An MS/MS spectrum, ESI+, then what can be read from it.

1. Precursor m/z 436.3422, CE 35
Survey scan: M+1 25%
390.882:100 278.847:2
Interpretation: Tentative composition C26H46NO4+. Some main peaks are unassigned, so the spectrum may be mixed. Eluted at 3.2 min.

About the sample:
Listed for the study as a whole: Physcomitrium patens, blank sample
Acquired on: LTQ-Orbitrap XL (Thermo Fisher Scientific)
Run details: tissue: gametophore; treatment: 18O treatment; strain: Gransden; organism: Physcomitrium patens
Data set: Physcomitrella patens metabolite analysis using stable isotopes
